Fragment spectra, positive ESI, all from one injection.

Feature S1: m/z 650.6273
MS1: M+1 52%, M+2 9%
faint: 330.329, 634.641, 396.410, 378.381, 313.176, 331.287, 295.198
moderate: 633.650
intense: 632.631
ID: Reads as inorganic or metal-containing ion. A better scan would help confirm this. Confidence 0.78. RT = 3043 s Collision energy 35.

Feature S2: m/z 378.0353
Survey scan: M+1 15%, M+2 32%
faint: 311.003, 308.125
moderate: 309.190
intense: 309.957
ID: Reads as inorganic or metal-containing ion. A better scan would help confirm this. Confidence 0.78. RT = 3050 s Collision energy 35.

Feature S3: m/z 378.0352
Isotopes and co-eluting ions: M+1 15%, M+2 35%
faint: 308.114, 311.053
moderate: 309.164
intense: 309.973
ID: Reads as inorganic or metal-containing ion. A better scan would help confirm this. Confidence 0.78. RT = 3048 s Collision energy 35.

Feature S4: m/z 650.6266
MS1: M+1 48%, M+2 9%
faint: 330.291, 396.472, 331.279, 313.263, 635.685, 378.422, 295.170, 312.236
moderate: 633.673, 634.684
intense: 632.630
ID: Reads as inorganic or metal-containing ion. A better scan would help confirm this. Confidence 0.78. RT = 3047 s Collision energy 35.

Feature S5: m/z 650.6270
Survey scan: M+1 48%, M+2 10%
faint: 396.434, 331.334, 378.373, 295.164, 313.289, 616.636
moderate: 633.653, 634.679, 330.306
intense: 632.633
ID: Reads as inorganic or metal-containing ion. Confidence 0.80. RT = 3048 s Collision energy 35.

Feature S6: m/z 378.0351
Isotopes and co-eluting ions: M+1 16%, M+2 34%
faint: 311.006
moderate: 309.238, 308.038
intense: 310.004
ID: Reads as inorganic or metal-containing ion. A better scan would help confirm this. Confidence 0.78. RT = 3047 s Collision energy 35.

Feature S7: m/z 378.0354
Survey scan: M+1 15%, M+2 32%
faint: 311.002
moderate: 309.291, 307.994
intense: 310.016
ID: Reads as inorganic or metal-containing ion. A better scan would help confirm this. Confidence 0.78. RT = 3043 s Collision energy 35.

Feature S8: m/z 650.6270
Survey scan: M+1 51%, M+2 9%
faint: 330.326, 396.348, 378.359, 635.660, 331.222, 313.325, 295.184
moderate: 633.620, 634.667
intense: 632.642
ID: Reads as inorganic or metal-containing ion. Confidence 0.65. RT = 3050 s Collision energy 35.

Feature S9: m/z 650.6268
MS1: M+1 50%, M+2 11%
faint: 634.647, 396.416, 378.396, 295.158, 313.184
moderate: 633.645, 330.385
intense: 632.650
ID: Reads as inorganic or metal-containing ion. Confidence 0.80. RT = 3045 s Collision energy 35.

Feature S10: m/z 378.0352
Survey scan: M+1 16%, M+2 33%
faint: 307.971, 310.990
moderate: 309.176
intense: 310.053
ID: Reads as inorganic or metal-containing ion. A better scan would help confirm this. Confidence 0.78. RT = 3045 s Collision energy 35.

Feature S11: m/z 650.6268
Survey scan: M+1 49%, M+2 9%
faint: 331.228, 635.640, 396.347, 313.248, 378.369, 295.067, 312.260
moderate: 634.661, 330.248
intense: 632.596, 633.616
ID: Reads as inorganic or metal-containing ion. Confidence 0.80. RT = 3042 s Collision energy 35.

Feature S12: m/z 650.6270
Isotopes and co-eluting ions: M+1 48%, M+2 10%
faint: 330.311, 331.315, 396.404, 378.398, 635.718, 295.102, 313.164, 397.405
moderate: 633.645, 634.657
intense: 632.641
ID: Reads as inorganic or metal-containing ion. Confidence 0.80. RT = 3048 s Collision energy 35.

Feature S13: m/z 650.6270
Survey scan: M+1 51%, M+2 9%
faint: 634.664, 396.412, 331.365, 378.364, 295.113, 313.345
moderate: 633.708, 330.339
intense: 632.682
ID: Reads as inorganic or metal-containing ion. Confidence 0.65. RT = 3050 s Collision energy 35.

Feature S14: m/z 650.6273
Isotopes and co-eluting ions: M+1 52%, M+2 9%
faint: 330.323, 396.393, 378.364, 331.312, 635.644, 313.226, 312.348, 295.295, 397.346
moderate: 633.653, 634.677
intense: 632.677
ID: Reads as inorganic or metal-containing ion. A better scan would help confirm this. Confidence 0.78. RT = 3044 s Collision energy 35.

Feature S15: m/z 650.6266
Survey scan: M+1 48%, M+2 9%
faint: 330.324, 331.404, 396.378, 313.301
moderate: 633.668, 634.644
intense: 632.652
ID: Reads as inorganic or metal-containing ion. Confidence 0.80. RT = 3046 s Collision energy 35.

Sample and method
Listed for the study as a whole: Jatropha curcas, blank sample
MS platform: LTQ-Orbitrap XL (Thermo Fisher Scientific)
Run details: tissue: fruit; dev stage: stage 1 (female flower-buds); isolate: KDRI2022_SE15_JC0001; organism: Jatropha curcas
Project: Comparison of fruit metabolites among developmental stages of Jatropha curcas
